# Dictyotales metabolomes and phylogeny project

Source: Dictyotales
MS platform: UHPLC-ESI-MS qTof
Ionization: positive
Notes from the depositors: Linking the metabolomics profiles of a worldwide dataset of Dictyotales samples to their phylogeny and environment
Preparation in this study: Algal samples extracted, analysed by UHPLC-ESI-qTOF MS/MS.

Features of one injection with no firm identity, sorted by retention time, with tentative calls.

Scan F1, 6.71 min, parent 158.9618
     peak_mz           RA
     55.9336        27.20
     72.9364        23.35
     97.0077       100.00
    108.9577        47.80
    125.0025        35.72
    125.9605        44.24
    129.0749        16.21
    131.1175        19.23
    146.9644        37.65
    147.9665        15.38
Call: Reads as inorganic or metal-containing ion.

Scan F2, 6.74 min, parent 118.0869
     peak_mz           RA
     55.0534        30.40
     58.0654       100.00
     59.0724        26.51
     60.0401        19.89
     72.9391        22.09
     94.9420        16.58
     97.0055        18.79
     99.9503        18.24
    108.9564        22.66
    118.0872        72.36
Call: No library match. No confident formula. Losses from the precursor: C2H4O2 to 58.0654. By mass alone: 58.0654 C3H8N+, 55.0534 C4H7+.

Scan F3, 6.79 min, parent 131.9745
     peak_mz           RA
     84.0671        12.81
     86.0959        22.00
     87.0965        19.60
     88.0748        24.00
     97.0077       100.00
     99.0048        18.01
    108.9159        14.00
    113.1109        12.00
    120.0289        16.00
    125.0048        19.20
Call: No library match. No confident formula.

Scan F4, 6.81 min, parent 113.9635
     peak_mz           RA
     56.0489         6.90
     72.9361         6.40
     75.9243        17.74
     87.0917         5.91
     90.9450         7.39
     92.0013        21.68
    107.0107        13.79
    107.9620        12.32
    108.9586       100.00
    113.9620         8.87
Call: Reads as inorganic or metal-containing ion. This scan alone may not settle the call.

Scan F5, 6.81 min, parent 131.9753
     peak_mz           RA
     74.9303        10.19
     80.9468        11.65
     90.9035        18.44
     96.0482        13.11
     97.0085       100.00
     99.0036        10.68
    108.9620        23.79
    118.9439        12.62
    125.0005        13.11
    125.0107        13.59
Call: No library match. No confident formula.

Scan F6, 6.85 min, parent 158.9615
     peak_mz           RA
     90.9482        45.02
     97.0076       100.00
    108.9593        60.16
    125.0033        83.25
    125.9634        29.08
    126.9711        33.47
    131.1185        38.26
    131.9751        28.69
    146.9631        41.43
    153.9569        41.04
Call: Reads as inorganic or metal-containing ion.

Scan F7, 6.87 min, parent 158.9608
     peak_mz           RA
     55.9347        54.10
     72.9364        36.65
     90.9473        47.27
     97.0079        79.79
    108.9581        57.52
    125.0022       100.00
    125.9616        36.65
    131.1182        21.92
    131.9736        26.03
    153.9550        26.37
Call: Reads as inorganic or metal-containing ion.

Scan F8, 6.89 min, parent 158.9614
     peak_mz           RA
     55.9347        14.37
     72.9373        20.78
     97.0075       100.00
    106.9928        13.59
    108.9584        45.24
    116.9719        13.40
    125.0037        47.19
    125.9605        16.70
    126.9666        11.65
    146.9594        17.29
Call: Reads as inorganic or metal-containing ion.

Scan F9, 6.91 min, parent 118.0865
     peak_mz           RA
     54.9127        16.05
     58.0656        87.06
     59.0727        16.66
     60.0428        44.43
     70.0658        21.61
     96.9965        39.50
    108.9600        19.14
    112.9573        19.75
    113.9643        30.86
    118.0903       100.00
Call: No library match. No confident formula. Losses from the precursor: C2H4O2 to 58.0656. By mass alone: 70.0658 C4H8N+, 58.0656 C3H8N+.

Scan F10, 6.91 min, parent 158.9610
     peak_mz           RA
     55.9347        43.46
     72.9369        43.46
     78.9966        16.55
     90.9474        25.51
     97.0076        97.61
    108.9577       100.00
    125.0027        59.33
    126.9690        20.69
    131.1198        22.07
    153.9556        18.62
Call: Reads as inorganic or metal-containing ion.

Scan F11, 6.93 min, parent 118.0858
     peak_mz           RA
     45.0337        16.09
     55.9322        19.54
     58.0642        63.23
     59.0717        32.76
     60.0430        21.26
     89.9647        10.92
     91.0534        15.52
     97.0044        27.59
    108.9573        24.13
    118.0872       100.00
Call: The ion is C5H12NO2+.

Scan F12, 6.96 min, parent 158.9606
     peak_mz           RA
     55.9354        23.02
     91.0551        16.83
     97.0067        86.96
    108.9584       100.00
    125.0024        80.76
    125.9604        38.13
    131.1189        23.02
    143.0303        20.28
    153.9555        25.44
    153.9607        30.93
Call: Reads as inorganic or metal-containing ion.

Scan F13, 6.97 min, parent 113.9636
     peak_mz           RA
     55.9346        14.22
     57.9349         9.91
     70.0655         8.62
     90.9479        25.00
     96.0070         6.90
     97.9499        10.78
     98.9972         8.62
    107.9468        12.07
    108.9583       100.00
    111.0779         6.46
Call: Reads as inorganic or metal-containing ion.

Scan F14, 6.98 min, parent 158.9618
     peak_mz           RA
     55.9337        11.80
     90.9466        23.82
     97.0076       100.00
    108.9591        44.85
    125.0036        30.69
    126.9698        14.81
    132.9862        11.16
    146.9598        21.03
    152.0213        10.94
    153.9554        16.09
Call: Reads as inorganic or metal-containing ion.

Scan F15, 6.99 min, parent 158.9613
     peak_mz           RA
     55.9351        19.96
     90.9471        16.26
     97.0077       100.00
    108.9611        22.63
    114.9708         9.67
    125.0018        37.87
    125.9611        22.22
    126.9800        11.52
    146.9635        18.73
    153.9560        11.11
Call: Reads as inorganic or metal-containing ion.

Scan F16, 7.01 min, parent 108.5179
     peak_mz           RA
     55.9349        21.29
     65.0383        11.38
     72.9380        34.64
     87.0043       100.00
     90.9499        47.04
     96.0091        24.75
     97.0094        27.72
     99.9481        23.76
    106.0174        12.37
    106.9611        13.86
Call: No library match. No confident formula.

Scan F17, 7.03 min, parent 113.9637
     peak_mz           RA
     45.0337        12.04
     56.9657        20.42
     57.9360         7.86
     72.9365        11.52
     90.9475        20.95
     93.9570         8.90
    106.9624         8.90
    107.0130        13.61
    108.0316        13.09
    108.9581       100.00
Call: Reads as inorganic or metal-containing ion.

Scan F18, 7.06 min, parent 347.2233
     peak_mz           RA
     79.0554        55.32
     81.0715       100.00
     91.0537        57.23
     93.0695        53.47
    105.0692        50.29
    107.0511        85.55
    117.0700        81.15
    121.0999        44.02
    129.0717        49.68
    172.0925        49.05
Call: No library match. No confident formula. By mass alone: 117.0700 C9H9+, 105.0692 C8H9+, 93.0695 C7H9+, 91.0537 C7H7+.

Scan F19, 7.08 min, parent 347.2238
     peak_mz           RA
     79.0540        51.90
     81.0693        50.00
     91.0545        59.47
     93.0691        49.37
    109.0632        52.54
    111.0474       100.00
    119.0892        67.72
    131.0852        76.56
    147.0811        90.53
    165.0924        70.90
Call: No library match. No confident formula. By mass alone: 131.0852 C10H11+, 93.0691 C7H9+, 91.0545 C7H7+, 81.0693 C6H9+, 79.0540 C6H7+.

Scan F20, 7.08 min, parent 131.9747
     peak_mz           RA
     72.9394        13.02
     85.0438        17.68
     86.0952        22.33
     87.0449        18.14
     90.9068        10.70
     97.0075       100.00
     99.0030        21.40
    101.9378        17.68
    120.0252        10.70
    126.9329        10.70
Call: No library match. No confident formula.

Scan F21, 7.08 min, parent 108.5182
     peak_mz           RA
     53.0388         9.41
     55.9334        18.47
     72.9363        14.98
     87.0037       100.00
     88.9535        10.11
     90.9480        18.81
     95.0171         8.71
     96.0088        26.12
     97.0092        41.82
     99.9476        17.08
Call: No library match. No confident formula.

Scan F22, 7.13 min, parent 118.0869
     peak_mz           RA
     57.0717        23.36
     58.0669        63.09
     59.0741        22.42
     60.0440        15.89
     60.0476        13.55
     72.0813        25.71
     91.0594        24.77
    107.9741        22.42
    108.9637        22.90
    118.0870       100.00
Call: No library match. No confident formula. Losses from the precursor: CH2O2 to 72.0813, C2H4O2 to 58.0669. By mass alone: 72.0813 C4H10N+, 60.0440 C2H6NO+.

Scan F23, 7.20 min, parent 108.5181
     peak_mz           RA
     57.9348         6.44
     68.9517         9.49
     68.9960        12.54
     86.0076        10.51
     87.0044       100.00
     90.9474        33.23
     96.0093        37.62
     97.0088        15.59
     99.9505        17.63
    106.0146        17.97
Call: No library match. No confident formula.

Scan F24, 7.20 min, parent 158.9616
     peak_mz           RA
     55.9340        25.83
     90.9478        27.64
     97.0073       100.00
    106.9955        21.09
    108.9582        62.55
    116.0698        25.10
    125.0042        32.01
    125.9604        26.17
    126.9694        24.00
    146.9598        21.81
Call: Reads as inorganic or metal-containing ion.

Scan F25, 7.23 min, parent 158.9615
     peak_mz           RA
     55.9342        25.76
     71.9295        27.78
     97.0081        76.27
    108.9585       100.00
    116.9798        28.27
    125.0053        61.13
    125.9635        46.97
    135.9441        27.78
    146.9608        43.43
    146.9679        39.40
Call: Reads as inorganic or metal-containing ion.

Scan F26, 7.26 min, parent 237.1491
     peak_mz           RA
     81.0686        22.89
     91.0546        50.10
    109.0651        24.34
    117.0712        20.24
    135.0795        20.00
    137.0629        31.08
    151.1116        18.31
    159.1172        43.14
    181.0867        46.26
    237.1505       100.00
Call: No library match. Formula candidates: C14H21O3+, score 0.73. If C14H21O3+: fragments: 181.0867 C10H13O3+, 159.1172 C12H15+, 151.1116 C10H15O+, 135.0795 C9H11O+, 109.0651 C7H9O+, 91.0546 C7H7+. Losses from the precursor: C4H8 to 181.0867.

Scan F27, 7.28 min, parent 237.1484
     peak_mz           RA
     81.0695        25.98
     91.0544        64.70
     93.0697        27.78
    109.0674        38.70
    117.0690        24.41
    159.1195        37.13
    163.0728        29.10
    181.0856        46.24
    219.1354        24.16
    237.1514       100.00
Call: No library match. No confident formula. Losses from the precursor: C4H8 to 181.0856. By mass alone: 117.0690 C9H9+, 93.0697 C7H9+, 91.0544 C7H7+, 81.0695 C6H9+.

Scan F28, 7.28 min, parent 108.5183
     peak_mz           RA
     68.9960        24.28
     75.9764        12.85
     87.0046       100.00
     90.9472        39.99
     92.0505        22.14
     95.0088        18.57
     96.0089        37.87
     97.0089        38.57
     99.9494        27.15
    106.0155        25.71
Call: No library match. No confident formula.

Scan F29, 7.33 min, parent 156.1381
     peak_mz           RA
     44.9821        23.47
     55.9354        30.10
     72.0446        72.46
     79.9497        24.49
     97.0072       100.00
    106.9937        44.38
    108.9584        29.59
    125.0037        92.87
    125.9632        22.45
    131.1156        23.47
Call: Ion formula probably C9H18NO+. Some main peaks are unassigned, so the spectrum may be mixed.

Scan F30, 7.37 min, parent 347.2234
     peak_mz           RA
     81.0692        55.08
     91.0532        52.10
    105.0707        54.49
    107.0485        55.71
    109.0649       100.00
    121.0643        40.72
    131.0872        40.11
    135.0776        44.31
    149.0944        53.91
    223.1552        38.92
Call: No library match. No confident formula. By mass alone: 109.0649 C7H9O+, 105.0707 C8H9+, 81.0692 C6H9+.

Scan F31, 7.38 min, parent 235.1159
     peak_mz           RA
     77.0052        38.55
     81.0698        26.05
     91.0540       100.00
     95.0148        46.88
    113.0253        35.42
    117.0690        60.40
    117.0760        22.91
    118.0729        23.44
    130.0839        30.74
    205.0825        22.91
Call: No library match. No confident formula. By mass alone: 117.0690 C9H9+, 91.0540 C7H7+, 81.0698 C6H9+.

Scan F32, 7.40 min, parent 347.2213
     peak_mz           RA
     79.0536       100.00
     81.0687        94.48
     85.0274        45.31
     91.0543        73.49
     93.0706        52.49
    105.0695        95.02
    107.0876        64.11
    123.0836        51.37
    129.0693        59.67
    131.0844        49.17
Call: The ion is C21H31O4+.

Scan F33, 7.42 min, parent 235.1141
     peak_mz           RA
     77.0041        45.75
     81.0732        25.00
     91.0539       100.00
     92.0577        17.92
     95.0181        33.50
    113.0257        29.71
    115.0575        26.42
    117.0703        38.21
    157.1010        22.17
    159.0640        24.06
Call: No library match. No confident formula. By mass alone: 157.1010 C12H13+, 117.0703 C9H9+, 91.0539 C7H7+.

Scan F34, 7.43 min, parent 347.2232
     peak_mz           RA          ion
     81.0701       100.00      C6H9+
     91.0540        71.29      C7H7+
     93.0703        87.84      C7H9+
    105.0695        69.04      C8H9+
    109.0659        46.41
    117.0691        47.51      C9H9+
    131.0846        69.63    C10H11+
    137.1010        54.15
    147.0806        48.61   C10H11O+
    155.0860        58.01    C12H11+
Call: The ion is C21H31O4+. This scan alone may not settle the call.
